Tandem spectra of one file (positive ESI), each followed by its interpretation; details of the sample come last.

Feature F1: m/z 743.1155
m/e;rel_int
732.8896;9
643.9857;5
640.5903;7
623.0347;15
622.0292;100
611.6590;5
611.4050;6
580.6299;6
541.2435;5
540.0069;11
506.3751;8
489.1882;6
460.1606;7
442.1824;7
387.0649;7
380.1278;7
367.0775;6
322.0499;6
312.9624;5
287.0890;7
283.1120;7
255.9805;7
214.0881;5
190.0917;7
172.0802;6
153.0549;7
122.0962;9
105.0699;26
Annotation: Fragments with one fitting formula: 153.0549 C8H9O3+, 122.0962 C8H12N+, 105.0699 C8H9+. tR 83 s.

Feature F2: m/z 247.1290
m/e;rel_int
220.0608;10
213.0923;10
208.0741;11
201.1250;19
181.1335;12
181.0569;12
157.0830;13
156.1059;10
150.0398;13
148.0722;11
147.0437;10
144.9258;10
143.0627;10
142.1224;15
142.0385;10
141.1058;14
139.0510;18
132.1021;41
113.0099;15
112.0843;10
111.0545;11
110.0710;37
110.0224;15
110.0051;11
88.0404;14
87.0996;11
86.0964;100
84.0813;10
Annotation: C10H19N2O5+; most likely C10H18N2O5 as [M+H]+. No structure assigned. tR 84 s.

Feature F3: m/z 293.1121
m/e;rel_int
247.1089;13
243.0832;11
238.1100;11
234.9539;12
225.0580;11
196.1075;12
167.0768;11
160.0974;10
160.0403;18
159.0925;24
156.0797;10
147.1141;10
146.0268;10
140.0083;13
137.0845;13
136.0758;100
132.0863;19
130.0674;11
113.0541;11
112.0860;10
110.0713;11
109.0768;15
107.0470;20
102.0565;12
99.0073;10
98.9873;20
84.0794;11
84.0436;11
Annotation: Ion formula probably C14H17N2O5+. This scan alone may not settle the call. tR 86 s.

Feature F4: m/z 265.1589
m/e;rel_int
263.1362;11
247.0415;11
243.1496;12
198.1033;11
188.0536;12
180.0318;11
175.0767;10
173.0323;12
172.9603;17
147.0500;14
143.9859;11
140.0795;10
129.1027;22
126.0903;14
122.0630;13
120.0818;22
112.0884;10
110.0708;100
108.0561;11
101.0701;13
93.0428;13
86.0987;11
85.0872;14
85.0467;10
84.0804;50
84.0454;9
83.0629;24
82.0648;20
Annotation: Fragments with one fitting formula: 129.1027 C6H13N2O+, 101.0701 C4H9N2O+, 84.0804 C5H10N+. Possible markers: 84.0804 (lysine or pipecolate immonium). tR 87 s.

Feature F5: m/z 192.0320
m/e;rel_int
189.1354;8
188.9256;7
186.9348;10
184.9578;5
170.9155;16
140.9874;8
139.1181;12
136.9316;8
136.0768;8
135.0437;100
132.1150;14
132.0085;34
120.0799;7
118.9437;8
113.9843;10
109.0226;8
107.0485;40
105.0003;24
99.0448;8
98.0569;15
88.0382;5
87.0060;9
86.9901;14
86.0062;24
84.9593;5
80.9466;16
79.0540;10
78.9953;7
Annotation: Ion formula probably C6H10NO4S+. This scan alone may not settle the call. Some main peaks are unassigned, so the spectrum may be mixed. tR 88 s.

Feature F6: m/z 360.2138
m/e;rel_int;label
247.1266;6;
190.0884;10;
189.0861;100;C7H13N2O4+
171.0820;4;
152.0576;6;
143.1184;30;C7H15N2O+
125.0719;6;C6H9N2O+
116.0717;6;
87.0988;5;
86.0959;43;C5H12N+
86.0600;47;C4H8NO+
Annotation: C16H30N3O6+; most likely C16H29N3O6 as [M+H]+. No structure assigned. This scan alone may not settle the call. tR 88 s.
Ranked candidates for C16H29N3O6 [M+H]+: Leu-Val-Glu, CC(C)CC(N)C(=O)NC(C(=O)NC(CCC(=O)O)C(=O)O)C(C)C, p=20% | Ile-Val-Glu, CCC(C)C(N)C(=O)NC(C(=O)NC(CCC(=O)O)C(=O)O)C(C)C, p=9% | Val-Ile-Glu, CCC(C)C(NC(=O)C(N)C(C)C)C(=O)NC(CCC(=O)O)C(=O)O, p=7% | N-(tert-butoxycarbonyl)-isoleucyl-glutamine, CCC(C)C(NC(=O)OC(C)(C)C)C(=O)NC(CCC(N)=O)C(=O)O, p=4% | not listed, p=60%

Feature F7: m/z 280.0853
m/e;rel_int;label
247.1403;9;
220.0627;14;C8H14NO4S+
204.0590;8;
203.0402;12;
202.0532;21;C8H12NO3S+
197.1709;9;
195.0094;11;
174.0607;12;
157.0533;9;
144.0665;22;C6H10NO3+
143.0403;14;
142.0306;100;
140.0696;16;C7H10NO2+
136.0752;43;C8H10NO+
131.0192;17;
129.1087;8;
125.0056;9;C6H5OS+
120.0822;8;
117.0726;9;
116.0699;42;C5H10NO2+
114.0370;20;C5H8NS+
110.0704;8;
104.9994;9;
97.0107;17;C5H5S+
91.0519;16;
85.0294;8;
84.0777;13;
84.0439;20;C4H6NO+
Annotation: C10H18NO6S+; most likely C10H17NO6S as [M+H]+. No structure assigned. Class: Carboxylic acids and derivatives. This scan alone may not settle the call. tR 94 s.
Ranked candidates for C10H17NO6S [M+H]+: COC(=O)CCC(NC(CS)C(=O)O)C(=O)OC (in silico), p=19% | O=C(O)CCCC(NC(CCS)C(=O)O)C(=O)O, p=3% | not listed, p=78%

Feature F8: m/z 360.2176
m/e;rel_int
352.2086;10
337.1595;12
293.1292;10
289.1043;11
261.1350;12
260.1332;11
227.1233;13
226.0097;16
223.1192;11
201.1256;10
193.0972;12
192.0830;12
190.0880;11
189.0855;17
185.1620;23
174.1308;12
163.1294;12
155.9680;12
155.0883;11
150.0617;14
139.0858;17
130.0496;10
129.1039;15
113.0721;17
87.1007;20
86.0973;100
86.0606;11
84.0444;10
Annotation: Ion formula probably C21H30NO4+. This scan alone may not settle the call. Some main peaks are unassigned, so the spectrum may be mixed. tR 94 s.

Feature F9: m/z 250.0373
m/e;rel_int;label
237.1351;8;
229.0470;9;
213.9258;9;
213.0556;8;
207.0786;10;
206.9853;8;
202.0533;8;
194.8923;8;
188.1109;11;
184.9694;9;
184.0959;11;
181.0885;10;
166.0835;12;
163.9400;10;
156.1205;22;
155.1185;11;
152.0793;8;
134.0635;11;C5H12NOS+
132.0107;100;C4H6NO2S+
127.0208;10;C6H7OS+
120.0789;9;
115.9553;9;
110.0710;18;
107.0594;9;
105.0690;11;C8H9+
86.0967;8;C5H12N+
86.0061;48;C3H4NS+
84.0794;8;
Annotation: Ion formula probably C8H12NO6S+. This scan alone may not settle the call. tR 95 s.

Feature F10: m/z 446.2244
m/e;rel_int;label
277.1203;19;
276.1199;85;C10H18N3O6+
258.1070;22;C10H16N3O5+
238.0887;11;
237.9424;12;
237.0781;12;
231.0953;21;C7H13N5O4+•
207.0858;14;C8H15O6+
201.1503;11;C14H19N+•
197.2003;14;C12H25N2+
189.0845;26;
181.1037;12;
174.0633;12;
171.1113;29;
171.0742;57;C5H9N5O2+•
148.0638;11;C8H8N2O+•
145.0619;22;
143.1172;90;C7H15N2O+
143.0824;84;C6H11N2O2+
129.1052;16;
127.0490;11;
113.0563;12;
110.0650;12;
93.0731;11;
87.0627;11;
86.0961;43;C5H12N+
86.0599;100;C4H8NO+
84.0448;11;C4H6NO+
Annotation: C18H32N5O8+; most likely C18H31N5O8 as [M+H]+. No structure assigned. tR 97 s.

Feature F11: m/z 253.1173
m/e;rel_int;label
236.0209;6;
216.9419;6;
212.9229;6;
209.1157;5;
191.1184;5;C11H15N2O+
191.0821;8;C10H11N2O2+
191.0502;5;
188.0659;7;
177.1339;6;
175.1191;5;
167.0907;6;
166.0851;17;
154.1014;6;
144.0795;6;
136.0613;10;C4H10NO4+
134.0954;5;C9H12N+
133.0110;5;
132.0814;7;C9H10N+
132.0146;7;
122.0549;5;
122.0017;7;
120.0805;100;C8H10N+
112.0875;7;
96.0438;10;C5H6NO+
91.0546;5;C7H7+
86.0956;10;C5H12N+
85.0532;5;
82.0447;6;
Annotation: [M+H]+ of C12H16N2O4; a weak lead is Ser-phe, NC(CO)C(=O)NC(Cc1ccccc1)C(=O)O or something close to it. This scan alone may not settle the call. tR 97 s.

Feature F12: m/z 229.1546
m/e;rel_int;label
229.1533;7;C11H21N2O3+ (precursor)
201.1109;5;
181.0963;7;C9H13N2O2+
170.9673;4;
169.0974;21;C8H13N2O2+
165.1378;5;C10H17N2+
152.0404;4;
150.0811;5;
141.1030;24;C7H13N2O+
138.0907;4;C8H12NO+
136.9545;6;
133.0284;4;
132.0989;4;
128.9448;7;
118.9434;5;
114.9712;5;
113.9605;7;
113.1077;12;C6H13N2+
110.0697;7;
105.9346;5;
103.0539;7;C8H7+
100.9329;5;
97.9693;5;
86.0967;100;C5H12N+
85.0423;14;
84.0811;6;C5H10N+
84.0447;7;C4H6NO+
Annotation: Ion formula probably C11H21N2O3+. Class: Carboxylic acids and derivatives. tR 98 s.

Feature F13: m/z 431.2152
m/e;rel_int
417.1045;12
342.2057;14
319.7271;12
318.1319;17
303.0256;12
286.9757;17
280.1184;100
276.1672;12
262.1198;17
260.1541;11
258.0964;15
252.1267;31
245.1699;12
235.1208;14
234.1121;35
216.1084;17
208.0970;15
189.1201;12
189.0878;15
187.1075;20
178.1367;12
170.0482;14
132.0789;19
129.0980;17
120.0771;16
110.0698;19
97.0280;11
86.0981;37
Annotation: Unknown. tR 99 s.

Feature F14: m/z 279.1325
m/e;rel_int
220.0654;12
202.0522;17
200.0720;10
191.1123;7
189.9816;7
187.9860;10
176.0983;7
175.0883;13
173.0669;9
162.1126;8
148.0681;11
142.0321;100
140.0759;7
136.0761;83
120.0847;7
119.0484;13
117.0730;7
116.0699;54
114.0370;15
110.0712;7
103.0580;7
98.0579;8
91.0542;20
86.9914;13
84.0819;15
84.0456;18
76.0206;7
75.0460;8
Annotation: Composition C14H19N2O4+; not identified further. This scan alone may not settle the call. tR 100 s.

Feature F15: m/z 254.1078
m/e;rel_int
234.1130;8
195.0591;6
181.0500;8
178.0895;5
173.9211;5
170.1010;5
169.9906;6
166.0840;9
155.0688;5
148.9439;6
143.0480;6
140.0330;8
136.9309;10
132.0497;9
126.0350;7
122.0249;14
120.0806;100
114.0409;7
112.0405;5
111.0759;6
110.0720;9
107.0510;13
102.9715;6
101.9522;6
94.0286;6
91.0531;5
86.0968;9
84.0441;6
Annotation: Fragments with one fitting formula: 86.0968 C5H12N+. tR 104 s.

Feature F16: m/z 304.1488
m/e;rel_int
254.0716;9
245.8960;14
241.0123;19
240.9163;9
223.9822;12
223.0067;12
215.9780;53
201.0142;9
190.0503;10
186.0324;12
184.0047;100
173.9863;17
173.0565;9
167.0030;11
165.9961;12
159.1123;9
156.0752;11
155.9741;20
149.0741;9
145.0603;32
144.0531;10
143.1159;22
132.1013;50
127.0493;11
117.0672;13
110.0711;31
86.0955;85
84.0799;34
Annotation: Composition C12H22N3O6+; not identified further. This scan alone may not settle the call. Some main peaks are unassigned, so the spectrum may be mixed. tR 108 s.

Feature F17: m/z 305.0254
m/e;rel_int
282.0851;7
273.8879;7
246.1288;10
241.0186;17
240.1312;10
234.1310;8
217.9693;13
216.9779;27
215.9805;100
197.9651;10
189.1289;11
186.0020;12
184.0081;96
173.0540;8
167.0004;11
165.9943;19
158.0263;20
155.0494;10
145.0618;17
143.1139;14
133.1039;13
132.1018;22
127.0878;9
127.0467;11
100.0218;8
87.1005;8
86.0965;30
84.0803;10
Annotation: Ion formula probably C10H13N2O5S2+. This scan alone may not settle the call. tR 109 s.

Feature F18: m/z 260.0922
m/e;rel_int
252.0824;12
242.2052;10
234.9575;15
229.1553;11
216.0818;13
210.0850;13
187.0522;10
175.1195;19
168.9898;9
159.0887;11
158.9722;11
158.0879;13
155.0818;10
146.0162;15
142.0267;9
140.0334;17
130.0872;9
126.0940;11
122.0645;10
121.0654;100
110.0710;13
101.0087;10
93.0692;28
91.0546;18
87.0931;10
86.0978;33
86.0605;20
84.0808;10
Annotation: C14H14NO4+; most likely C14H13NO4 as [M+H]+. No structure assigned. tR 109 s.

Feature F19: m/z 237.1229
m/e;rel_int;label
234.9713;5;
221.1322;5;
203.9399;7;
201.9251;5;
186.9271;8;
171.9892;7;
168.0926;6;
168.0047;5;
166.0851;17;
165.9064;4;
164.0408;4;
162.9390;5;
158.0914;5;
150.9837;5;
149.0586;5;
139.9434;5;
137.1064;5;C8H13N2+
131.0474;8;
125.0665;4;
121.0850;4;
120.0814;100;C8H10N+
110.0721;8;
109.0476;5;
107.0492;16;C7H7O+
105.0712;5;
103.0535;7;C8H7+
95.0708;6;
84.0462;5;
Annotation: C12H17N2O3+; most likely C12H16N2O3 as [M+H]+. No structure assigned. Class: Carboxylic acids and derivatives. tR 113 s.
Ranked candidates for C12H16N2O3 [M+H]+: beta-Ala-Phe, NCCC(=O)NC(Cc1ccccc1)C(=O)O, p=23% | Ala-phe, CC(N)C(=O)NC(Cc1ccccc1)C(=O)O, p=16% | not listed, p=61%

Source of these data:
Instrument: maXis
Sample: medium: fecal culture medium with bile salts; method: polar C18 reverse phase, positive ESI, maXis Q-ToF; time: 72 h anaerobic incubation; extract: methanol; run type: medium control
Study: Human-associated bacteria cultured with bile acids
